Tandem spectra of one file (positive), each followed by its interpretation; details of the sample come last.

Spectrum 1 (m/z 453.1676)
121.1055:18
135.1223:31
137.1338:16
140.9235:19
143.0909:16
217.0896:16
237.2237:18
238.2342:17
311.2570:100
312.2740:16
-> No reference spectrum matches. No confident formula. It comes off at 5.7 min.

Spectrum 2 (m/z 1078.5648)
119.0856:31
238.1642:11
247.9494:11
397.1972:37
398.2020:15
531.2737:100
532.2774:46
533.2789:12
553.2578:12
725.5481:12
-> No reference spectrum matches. No confident formula. Small ions: 119.0856 C9H11+. It comes off at 7.9 min.

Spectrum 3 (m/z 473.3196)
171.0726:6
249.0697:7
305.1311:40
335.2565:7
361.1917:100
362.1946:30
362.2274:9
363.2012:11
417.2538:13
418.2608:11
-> Ion C29H46O3P+, likely [M+H]+ of C29H45O3P; structure open. This scan alone may not settle the call. It comes off at 9.0 min.
Peak formulas, by exact mass: 305.1311 C17H22O3P+; 361.1917 C21H30O3P+; 417.2538 C25H38O3P+; 418.2608 C25H39O3P+•
Structure candidates for C29H45O3P [M+H]+, most likely first: 20% CC(C)(C)c1ccc(OP(C)(=O)Oc2ccc(C(C)(C)C)cc2C(C)(C)C)c(C(C)(C)C)c1; 11% bis(2,4-ditert-butylphenyl) methyl phosphite, COP(Oc1ccc(C(C)(C)C)cc1C(C)(C)C)Oc1ccc(C(C)(C)C)cc1C(C)(C)C; 9% Cc1cc(C(C)(C)C)c(OP(O)Oc2ccc(C(C)(C)C)cc2C(C)(C)C)c(C(C)(C)C)c1; 60% something else

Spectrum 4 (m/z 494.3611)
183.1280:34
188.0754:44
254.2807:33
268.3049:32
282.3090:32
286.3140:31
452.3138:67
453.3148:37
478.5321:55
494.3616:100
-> Tentative composition C30H49NNaO3+. Another ion of the same compound would help confirm this. Much of the strong signal is not assigned to this ion. It comes off at 9.2 min.

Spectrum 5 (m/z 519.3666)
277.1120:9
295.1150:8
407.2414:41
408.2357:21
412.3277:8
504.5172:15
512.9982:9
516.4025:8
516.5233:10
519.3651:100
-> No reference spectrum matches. No confident formula. It comes off at 9.6 min.

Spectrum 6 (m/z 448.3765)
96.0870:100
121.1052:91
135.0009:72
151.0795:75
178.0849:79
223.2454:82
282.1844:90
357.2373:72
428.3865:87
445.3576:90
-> Tentative composition C26H51NNaO3+. Another ion of the same compound would help confirm this. Much of the strong signal is not assigned to this ion. It comes off at 9.6 min.

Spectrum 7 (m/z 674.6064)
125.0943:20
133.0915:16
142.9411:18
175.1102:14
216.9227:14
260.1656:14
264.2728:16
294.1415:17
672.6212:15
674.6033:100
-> Tentative composition C41H81NNaO4+. Another ion of the same compound would help confirm this. It comes off at 9.6 min.

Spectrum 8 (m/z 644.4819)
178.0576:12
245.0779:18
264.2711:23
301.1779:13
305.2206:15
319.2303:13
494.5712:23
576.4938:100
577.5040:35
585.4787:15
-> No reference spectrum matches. No confident formula. It comes off at 10.6 min.

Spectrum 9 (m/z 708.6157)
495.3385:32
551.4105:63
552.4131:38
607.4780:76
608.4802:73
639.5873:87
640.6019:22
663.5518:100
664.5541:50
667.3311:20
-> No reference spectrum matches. Ranked ion formulas (unconfirmed): C43H82NO6+ 0.17. It comes off at 11.1 min.

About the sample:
Organism listed for the study: Pseudomonas aeruginosa group
Mass spectrometer: maXis
Run details: material: sputum culture in artificial CF medium; health: cystic fibrosis; setting: pH 6
Study: WinCF pH Experiments
